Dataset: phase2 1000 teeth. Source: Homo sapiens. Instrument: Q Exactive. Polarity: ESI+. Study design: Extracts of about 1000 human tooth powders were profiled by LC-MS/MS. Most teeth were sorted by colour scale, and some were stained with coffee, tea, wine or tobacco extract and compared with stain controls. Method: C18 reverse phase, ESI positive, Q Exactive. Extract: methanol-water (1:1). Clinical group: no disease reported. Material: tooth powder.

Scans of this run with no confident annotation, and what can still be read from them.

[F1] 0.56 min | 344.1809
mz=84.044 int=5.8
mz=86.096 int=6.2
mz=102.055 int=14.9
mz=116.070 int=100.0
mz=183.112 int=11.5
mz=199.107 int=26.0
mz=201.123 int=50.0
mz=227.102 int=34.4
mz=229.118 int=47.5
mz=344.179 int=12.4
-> Likely Glu-Val-Pro, CC(C)C(NC(=O)C(N)CCC(=O)O)C(=O)N1CCCC1C(=O)O or a close isomer (C15H25N3O6, [M+H]+).
Assigned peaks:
344.179 = C15H26N3O6+ precursor
229.118 = C10H17N2O4+
227.102 = C10H15N2O4+
201.123 = C9H17N2O3+
199.107 = C9H15N2O3+
183.112 = C9H15N2O2+
116.070 = C5H10NO2+
102.055 = C4H8NO2+
86.096 = C5H12N+
84.044 = C4H6NO+
Chance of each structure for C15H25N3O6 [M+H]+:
Glu-Val-Pro, CC(C)C(NC(=O)C(N)CCC(=O)O)C(=O)N1CCCC1C(=O)O 70%
not listed 30%

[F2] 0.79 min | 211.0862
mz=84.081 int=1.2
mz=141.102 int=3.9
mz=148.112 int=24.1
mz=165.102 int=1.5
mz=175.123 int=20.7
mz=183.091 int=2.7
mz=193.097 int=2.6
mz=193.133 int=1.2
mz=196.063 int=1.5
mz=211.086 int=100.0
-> Ion formula probably C13H11N2O+. This spectrum alone may not be enough to confirm it.

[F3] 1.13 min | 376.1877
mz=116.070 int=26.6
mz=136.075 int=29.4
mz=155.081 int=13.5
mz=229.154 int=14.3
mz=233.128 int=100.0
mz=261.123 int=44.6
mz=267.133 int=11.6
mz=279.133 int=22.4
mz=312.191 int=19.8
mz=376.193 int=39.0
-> [M+H]+ of C19H25N3O5; a weak lead is Pro-Tyr-Pro, O=C(NC(Cc1ccc(O)cc1)C(=O)N1CCCC1C(=O)O)C1CCCN1 or something close to it.
Assigned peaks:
279.133 = C14H19N2O4+ (loss of C5H7NO)
267.133 = C13H19N2O4+
261.123 = C14H17N2O3+
233.128 = C13H17N2O2+
229.154 = C11H21N2O3+
155.081 = C7H11N2O2+
136.075 = C8H10NO+
116.070 = C5H10NO2+
Chance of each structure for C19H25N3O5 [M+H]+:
Pro-Tyr-Pro, O=C(NC(Cc1ccc(O)cc1)C(=O)N1CCCC1C(=O)O)C1CCCN1 69%
not listed 31%
